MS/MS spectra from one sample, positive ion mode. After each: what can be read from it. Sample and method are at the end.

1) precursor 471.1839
155.0103 : 40
195.0627 : 103 <C8H12NaO4+>
213.0734 : 93 <C8H14NaO5+>
281.0993 : 333 <C12H18NaO6+ (C8H14O5 lost)>
299.1097 : 224 <C12H20NaO7+ (C8H12O4 lost)>
337.3602 : 25
337.3959 : 25
367.1353 : 194 <C16H24NaO8+ (C4H8O3 lost)>
385.1476 : 152 <C16H26NaO9+ (C4H6O2 lost)>
471.1836 : 999 <C20H32NaO11+ (precursor)>
ID: Likely CC(O)CC(=O)OC(C)CC(=O)OC(C)CC(=O)OC(C)CC(=O)OC(C)CC(=O)O (C20H32O11, [M+Na]+). Confidence 0.78. Retention 378 s.
Candidates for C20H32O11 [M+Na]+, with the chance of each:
  CC(O)CC(=O)OC(C)CC(=O)OC(C)CC(=O)OC(C)CC(=O)OC(C)CC(=O)O 0.78
  other 0.22

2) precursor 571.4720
55.0550 : 179 <C4H7+>
67.0549 : 203 <C5H7+>
69.0706 : 345 <C5H9+>
81.0705 : 247 <C6H9+>
83.0861 : 427 <C6H11+>
93.0704 : 260 <C7H9+>
95.0860 : 250 <C7H11+>
97.1016 : 432 <C7H13+>
121.1014 : 274 <C9H13+>
571.4720 : 999 <C37H63O4+ (precursor)>
ID: Tentative composition C37H63O4+. Retention 438 s.

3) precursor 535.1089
69.0155 : 28
85.0289 : 109 <C4H5O2+>
97.0291 : 34
105.0187 : 69 <C3H5O4+>
109.0288 : 62 <C6H5O2+>
127.0391 : 101 <C6H7O3+>
159.0289 : 61 <C6H7O5+>
287.0549 : 999 <C15H11O6+>
ID: [M+H]+ of C24H22O14; probably UNII-Y21Y84KXUM, O=C(O)CC(=O)OCC1OC(Oc2c(-c3ccc(O)cc3)oc3cc(O)cc(O)c3c2=O)C(O)C(O)C1O or a near isomer. Confidence 0.75. Retention 301 s.
Candidates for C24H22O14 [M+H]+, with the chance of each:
  UNII-Y21Y84KXUM, O=C(O)CC(=O)OCC1OC(Oc2c(-c3ccc(O)cc3)oc3cc(O)cc(O)c3c2=O)C(O)C(O)C1O 0.75
  other 0.25

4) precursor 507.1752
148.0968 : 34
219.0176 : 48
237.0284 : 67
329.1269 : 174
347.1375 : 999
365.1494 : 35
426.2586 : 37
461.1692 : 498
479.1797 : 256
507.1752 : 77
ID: Mass differences fit CO to 479.1797, CH2O2 to 461.1692. Ranked ion formulas (unconfirmed): C19H31N4O10S+ 0.29. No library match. Retention 309 s.

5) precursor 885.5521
547.2339 : 999 <C33H31N4O4+>
575.2266 : 20
579.2599 : 133 <C34H35N4O5+>
606.2472 : 240 <C35H34N4O6+•>
607.2549 : 912 <C35H35N4O6+>
857.5588 : 54 <C54H73N4O5+ (CO lost)>
885.5527 : 124 <C55H73N4O6+ (precursor)>
ID: Tentatively Pheophytin-b, C=Cc1c(C)c2cc3nc(c4c5[nH]c(cc6nc(cc1[nH]2)C(C=O)=C6CC)c(C)c5C(=O)C4C(=O)OC)C(CCC(=O)OCC=C(C)CCCC(C)CCCC(C)CCCC(C)C)C3C or a related isomer (C55H72N4O6, [M+H]+). Confidence 0.67. Retention 449 s.
Candidates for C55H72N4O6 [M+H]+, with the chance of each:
  Pheophytin-b, C=Cc1c(C)c2cc3nc(c4c5[nH]c(cc6nc(cc1[nH]2)C(C=O)=C6CC)c(C)c5C(=O)C4C(=O)OC)C(CCC(=O)OCC=C(C)CCCC(C)CCCC(C)CCCC(C)C)C3C 0.67
  other 0.33

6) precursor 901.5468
545.2175 : 87 <C33H29N4O4+>
562.2175 : 26
563.2286 : 803 <C33H31N4O5+>
573.2131 : 30
579.2609 : 29
595.2554 : 29
605.2392 : 185 <C35H33N4O6+>
622.2413 : 293 <C35H34N4O7+•>
623.2496 : 999 <C35H35N4O7+>
901.5474 : 190 <C55H73N4O7+ (precursor)>
ID: Tentatively C=CC1=C(C)C2=NC1=CC1=NC(=C(CC)C1=CO)C=c1[nH]c3c(c1C)C(=O)C(O)(C(=O)OC)C=3C1=NC(=C2)C(C)C1CCC(=O)OCC=C(C)CCCC(C)CCCC(C)CCCC(C)C or a related isomer (C55H72N4O7, [M+H]+). Confidence 0.51. Retention 465 s.
Candidates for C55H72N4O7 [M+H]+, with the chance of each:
  C=CC1=C(C)C2=NC1=CC1=NC(=C(CC)C1=CO)C=c1[nH]c3c(c1C)C(=O)C(O)(C(=O)OC)C=3C1=NC(=C2)C(C)C1CCC(=O)OCC=C(C)CCCC(C)CCCC(C)CCCC(C)C 0.51
  other 0.49

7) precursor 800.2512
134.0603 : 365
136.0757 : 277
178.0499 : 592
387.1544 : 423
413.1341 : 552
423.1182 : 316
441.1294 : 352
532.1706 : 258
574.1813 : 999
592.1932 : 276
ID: Formula: undetermined. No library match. Retention 301 s.

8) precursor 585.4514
81.0705 : 165 <C6H9+>
95.0860 : 164 <C7H11+>
109.1015 : 116 <C8H13+>
121.1014 : 160 <C9H13+>
135.1169 : 124 <C10H15+>
147.1169 : 124 <C11H15+>
307.2268 : 116 <C19H31O3+>
493.4033 : 106 <C34H53O2+ (C3H8O3 lost)>
567.4409 : 135 <C37H59O4+ (H2O lost)>
585.4514 : 999 <C37H61O5+ (precursor)>
ID: Tentative composition C37H61O5+. Retention 506 s.

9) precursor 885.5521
547.2339 : 999 <C33H31N4O4+>
579.2599 : 137 <C34H35N4O5+>
606.2471 : 275 <C35H34N4O6+•>
607.2548 : 990 <C35H35N4O6+>
857.5558 : 55 <C54H73N4O5+ (CO lost)>
885.5523 : 147 <C55H73N4O6+ (precursor)>
ID: Tentatively Pheophytin-b, C=Cc1c(C)c2cc3nc(c4c5[nH]c(cc6nc(cc1[nH]2)C(C=O)=C6CC)c(C)c5C(=O)C4C(=O)OC)C(CCC(=O)OCC=C(C)CCCC(C)CCCC(C)CCCC(C)C)C3C or a related isomer (C55H72N4O6, [M+H]+). Class: Tetrapyrroles and derivatives. Confidence 0.67. Retention 501 s.
Candidates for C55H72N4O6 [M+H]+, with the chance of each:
  Pheophytin-b, C=Cc1c(C)c2cc3nc(c4c5[nH]c(cc6nc(cc1[nH]2)C(C=O)=C6CC)c(C)c5C(=O)C4C(=O)OC)C(CCC(=O)OCC=C(C)CCCC(C)CCCC(C)CCCC(C)C)C3C 0.67
  other 0.33

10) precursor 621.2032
277.1069 : 482 <C15H17O5+>
289.1073 : 312 <C16H17O5+>
301.1066 : 526 <C17H17O5+>
319.1171 : 540 <C17H19O6+>
331.1172 : 520 <C18H19O6+>
343.1174 : 999
355.1169 : 255
361.1283 : 312 <C19H21O7+>
367.1166 : 382
385.1280 : 482
ID: Tentative composition C26H37O17+. This ion alone may not settle the call. Confidence 0.73. Retention 294 s.

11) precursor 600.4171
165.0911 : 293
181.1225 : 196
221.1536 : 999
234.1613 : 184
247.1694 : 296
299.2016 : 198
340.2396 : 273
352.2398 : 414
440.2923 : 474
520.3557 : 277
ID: Ranked ion formulas (unconfirmed): C36H59NO4P+ 0.21. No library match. Retention 487 s.

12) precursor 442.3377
57.0343 : 82 <C3H5O+>
59.0499 : 999 <C3H7O+>
99.0810 : 31
101.0964 : 32
115.0756 : 38
117.0912 : 618 <C6H13O2+>
175.1328 : 229 <C9H19O3+>
233.1745 : 70 <C12H25O4+>
251.1859 : 23
425.3105 : 49 <C21H45O8+ (NH3 lost)>
ID: Likely PPG (7), CC(O)COC(C)COC(C)COC(C)COC(C)COC(C)COC(C)CO (C21H44O8, [M+NH4]+). Confidence 0.86. Retention 370 s.
Candidates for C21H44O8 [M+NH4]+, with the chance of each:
  PPG (7), CC(O)COC(C)COC(C)COC(C)COC(C)COC(C)COC(C)CO 0.86
  CC(O)COCC(C)OCC(C)OCC(C)OCC(C)OCC(C)OCC(C)O 0.03
  other 0.11

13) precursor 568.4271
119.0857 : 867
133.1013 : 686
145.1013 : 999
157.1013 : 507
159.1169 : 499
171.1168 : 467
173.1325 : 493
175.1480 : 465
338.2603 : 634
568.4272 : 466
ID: Low-mass fragments fit 173.1325 C13H17+, 171.1168 C13H15+, 159.1169 C12H15+, 157.1013 C12H13+, 145.1013 C11H13+, 133.1013 C10H13+, 119.0857 C9H11+. Ranked ion formulas (unconfirmed): C36H59NO2P+ 0.12. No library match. Retention 472 s.

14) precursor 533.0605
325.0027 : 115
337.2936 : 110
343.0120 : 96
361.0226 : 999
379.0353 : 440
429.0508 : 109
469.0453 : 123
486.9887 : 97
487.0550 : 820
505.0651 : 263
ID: Mass differences fit CO to 505.0651, CH2O2 to 487.0550, CH2O2 + H2O to 469.0453. Ranked ion formulas (unconfirmed): C14H22NaO20+ 0.27; C22H23Cl2O11+ 0.13; C20H21O15S+ 0.13. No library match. Retention 289 s.

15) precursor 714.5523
233.2270 : 50 <C17H29+>
245.2260 : 46 <C18H29+>
250.2531 : 72 <C17H32N+>
262.2529 : 999 <C18H32N+>
272.2586 : 63 <C16H34NO2+>
280.2636 : 85 <C18H34NO+>
516.4774 : 214 <C34H62NO2+ (C6H14O7 lost)>
518.4931 : 44 <C34H64NO2+ (C6H12O7 lost)>
534.4885 : 131 <C34H64NO3+ (C6H12O6 lost)>
573.4882 : 80 <C37H65O4+ (C3H11NO5 lost)>
ID: Tentatively the lipid HexCer 34:2;O3 (C40H75NO9, [M+H]+). Confidence 0.63. Retention 499 s.

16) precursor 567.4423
79.0548 : 98 <C6H7+>
81.0704 : 125 <C6H9+>
93.0704 : 166 <C7H9+>
95.0859 : 131 <C7H11+>
109.1015 : 95 <C8H13+>
121.1014 : 214 <C9H13+>
133.1013 : 112 <C10H13+>
135.1170 : 125 <C10H15+>
511.4142 : 95 <C34H55O3+ (C3H4O lost)>
567.4405 : 999 <C37H59O4+ (precursor)>
ID: Tentative composition C37H59O4+. Retention 434 s.

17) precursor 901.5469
545.2189 : 92 <C33H29N4O4+>
563.2286 : 814 <C33H31N4O5+>
573.2128 : 26
579.2616 : 26
591.2203 : 28
595.2559 : 26
605.2393 : 163 <C35H33N4O6+>
622.2418 : 281 <C35H34N4O7+•>
623.2493 : 999 <C35H35N4O7+>
901.5471 : 209 <C55H73N4O7+ (precursor)>
ID: Tentatively C=CC1=C(C)C2=NC1=CC1=NC(=C(CC)C1=CO)C=c1[nH]c3c(c1C)C(=O)C(O)(C(=O)OC)C=3C1=NC(=C2)C(C)C1CCC(=O)OCC=C(C)CCCC(C)CCCC(C)CCCC(C)C or a related isomer (C55H72N4O7, [M+H]+). Confidence 0.51. Retention 487 s.
Candidates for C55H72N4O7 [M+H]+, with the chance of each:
  C=CC1=C(C)C2=NC1=CC1=NC(=C(CC)C1=CO)C=c1[nH]c3c(c1C)C(=O)C(O)(C(=O)OC)C=3C1=NC(=C2)C(C)C1CCC(=O)OCC=C(C)CCCC(C)CCCC(C)CCCC(C)C 0.51
  other 0.49

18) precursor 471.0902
51.9164 : 17
185.0421 : 227 <C6H10NaO5+>
195.0286 : 21 <C9H7O5+>
239.0936 : 20
308.0287 : 53 <C15H9NaO6+•>
309.0371 : 162 <C15H10NaO6+ (C6H10O5 lost)>
337.2464 : 28
337.2804 : 36
337.3308 : 20
471.0897 : 999 <C21H20NaO11+ (precursor)>
ID: [M+Na]+ of C21H20O11; probably Kaempferol-3-O-glucoside, O=c1c(OC2OC(CO)C(O)C(O)C2O)c(-c2ccc(O)cc2)oc2cc(O)cc(O)c12 or a near isomer. Class: Flavonoids. Confidence 0.79. Retention 283 s.
Candidates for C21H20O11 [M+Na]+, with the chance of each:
  Kaempferol-3-O-glucoside, O=c1c(OC2OC(CO)C(O)C(O)C2O)c(-c2ccc(O)cc2)oc2cc(O)cc(O)c12 0.79
  kaempferol 3-O-glucofuranoside, O=c1c(OC2OC(C(O)CO)C(O)C2O)c(-c2ccc(O)cc2)oc2cc(O)cc(O)c12 0.04
  other 0.17

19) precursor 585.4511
81.0704 : 175 <C6H9+>
95.0860 : 178 <C7H11+>
109.1014 : 140 <C8H13+>
121.1014 : 166 <C9H13+>
133.1014 : 129 <C10H13+>
135.1170 : 136 <C10H15+>
147.1169 : 117 <C11H15+>
307.2264 : 132 <C19H31O3+>
567.4418 : 131 <C37H59O4+ (H2O lost)>
585.4513 : 999 <C37H61O5+ (precursor)>
ID: Tentative composition C37H61O5+. Retention 413 s.

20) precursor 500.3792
57.0344 : 71 <C3H5O+>
59.0499 : 999 <C3H7O+>
99.0809 : 37
101.0964 : 40 <C6H13O+>
115.0755 : 62 <C6H11O2+>
117.0913 : 616 <C6H13O2+>
175.1329 : 242 <C9H19O3+>
233.1749 : 81 <C12H25O4+>
291.2184 : 21
483.3541 : 23
ID: Likely PPG (8), CC(O)COC(C)COC(C)COC(C)COC(C)COC(C)COC(C)COC(C)CO (C24H50O9, [M+NH4]+). Class: Organooxygen compounds. Confidence 0.72. Retention 401 s.
Candidates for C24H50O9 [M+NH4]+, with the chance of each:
  PPG (8), CC(O)COC(C)COC(C)COC(C)COC(C)COC(C)COC(C)COC(C)CO 0.72
  CC(O)COC(C)COC(C)COC(C)COCC(C)OCC(C)OCC(C)OCC(C)O 0.06
  other 0.22

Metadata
Species: Ardisia crenata
Acquired on: Orbitrap Fusion
Run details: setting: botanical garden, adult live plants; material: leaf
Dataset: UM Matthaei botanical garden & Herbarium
Keywords: Plant peptides
